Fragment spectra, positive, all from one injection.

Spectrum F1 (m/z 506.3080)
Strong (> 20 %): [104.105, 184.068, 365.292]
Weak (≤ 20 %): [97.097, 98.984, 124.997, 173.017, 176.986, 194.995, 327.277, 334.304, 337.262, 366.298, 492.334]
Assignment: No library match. No confident formula. Neutral losses: C2H8NO4P to 365.292. Retention time: 9.1 min.

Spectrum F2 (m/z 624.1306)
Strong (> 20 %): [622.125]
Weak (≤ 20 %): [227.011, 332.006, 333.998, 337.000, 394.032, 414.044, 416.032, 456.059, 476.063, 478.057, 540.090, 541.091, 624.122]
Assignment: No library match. Candidate ion formulas, none certain: C27H30NO14S+ (score 0.09, explains 87%). Retention time: 14.7 min.

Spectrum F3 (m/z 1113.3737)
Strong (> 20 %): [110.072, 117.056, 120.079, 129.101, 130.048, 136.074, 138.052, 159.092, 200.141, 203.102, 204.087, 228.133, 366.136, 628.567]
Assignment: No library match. No confident formula. Retention time: 7.7 min.

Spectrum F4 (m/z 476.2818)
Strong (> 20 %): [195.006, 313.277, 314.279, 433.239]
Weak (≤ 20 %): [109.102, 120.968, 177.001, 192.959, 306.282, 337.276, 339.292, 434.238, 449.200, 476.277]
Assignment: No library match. No confident formula. Neutral losses: C3H6 to 434.238. Low-mass fragments fit 109.102 C8H13+. Retention time: 8.7 min.

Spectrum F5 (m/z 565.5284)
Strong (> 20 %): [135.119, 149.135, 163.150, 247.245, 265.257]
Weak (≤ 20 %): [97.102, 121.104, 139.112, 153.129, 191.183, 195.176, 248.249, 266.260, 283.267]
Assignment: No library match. No confident formula. Low-mass fragments fit 97.102 C7H13+. Retention time: 11.6 min.

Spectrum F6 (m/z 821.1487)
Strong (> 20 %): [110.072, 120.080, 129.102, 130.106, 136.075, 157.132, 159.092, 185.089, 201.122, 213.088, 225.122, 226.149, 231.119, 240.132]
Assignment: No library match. No confident formula. Retention time: 8.0 min.

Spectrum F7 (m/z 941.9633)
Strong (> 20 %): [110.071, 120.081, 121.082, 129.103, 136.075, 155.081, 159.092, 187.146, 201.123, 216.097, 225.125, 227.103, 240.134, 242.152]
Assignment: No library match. No confident formula. Retention time: 7.7 min.

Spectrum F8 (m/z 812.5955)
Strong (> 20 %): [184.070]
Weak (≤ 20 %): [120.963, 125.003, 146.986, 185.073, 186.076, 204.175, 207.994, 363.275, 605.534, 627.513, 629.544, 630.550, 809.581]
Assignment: Main product ions: 204.175 C14H22N+, 146.986 C4H4O4P+. Tentative composition C49H83NO6P+. Some main peaks are unassigned, so the spectrum may be mixed. Retention time: 13.1 min.

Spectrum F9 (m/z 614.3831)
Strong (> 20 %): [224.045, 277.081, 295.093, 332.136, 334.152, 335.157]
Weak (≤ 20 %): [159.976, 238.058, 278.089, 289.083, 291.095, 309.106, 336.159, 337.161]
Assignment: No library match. Candidate ion formulas, none certain: C32H57NO8P+ (score 0.09, explains 100%). Retention time: 11.0 min.

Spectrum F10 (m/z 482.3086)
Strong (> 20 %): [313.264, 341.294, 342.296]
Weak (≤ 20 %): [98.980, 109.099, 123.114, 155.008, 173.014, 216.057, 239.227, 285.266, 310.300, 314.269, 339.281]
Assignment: Tentative composition C23H47NO7P+. The selected precursor is its M+2 isotope peak. Retention time: 9.2 min.

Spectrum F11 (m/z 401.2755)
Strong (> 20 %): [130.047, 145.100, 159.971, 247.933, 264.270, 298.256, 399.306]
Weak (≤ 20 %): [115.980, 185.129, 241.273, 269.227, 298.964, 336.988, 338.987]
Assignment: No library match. No confident formula. Retention time: 10.2 min.

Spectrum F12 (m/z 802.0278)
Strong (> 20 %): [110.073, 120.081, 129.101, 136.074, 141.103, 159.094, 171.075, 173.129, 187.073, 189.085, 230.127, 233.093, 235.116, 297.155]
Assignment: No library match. No confident formula. Retention time: 8.1 min.

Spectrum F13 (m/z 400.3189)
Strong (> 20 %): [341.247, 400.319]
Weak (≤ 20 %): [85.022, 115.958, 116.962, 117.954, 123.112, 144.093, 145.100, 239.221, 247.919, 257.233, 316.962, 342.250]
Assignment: Tentative composition C26H42NO2+. Retention time: 9.1 min.

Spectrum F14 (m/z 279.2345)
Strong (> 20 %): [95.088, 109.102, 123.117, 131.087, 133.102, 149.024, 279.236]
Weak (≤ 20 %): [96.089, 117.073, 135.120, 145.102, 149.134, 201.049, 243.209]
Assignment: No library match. No confident formula. Low-mass fragments fit 109.102 C8H13+. Retention time: 10.4 min.

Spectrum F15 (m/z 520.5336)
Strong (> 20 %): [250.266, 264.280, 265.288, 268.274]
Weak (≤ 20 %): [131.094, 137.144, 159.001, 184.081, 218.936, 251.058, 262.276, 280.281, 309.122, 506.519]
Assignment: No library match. No confident formula. Retention time: 13.6 min.

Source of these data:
Source: Homo sapiens
Instrument: maXis
Preparation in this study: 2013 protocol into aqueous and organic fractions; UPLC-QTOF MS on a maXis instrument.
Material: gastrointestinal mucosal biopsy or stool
Method: aqueous extract, maXis
Study: Human dataset
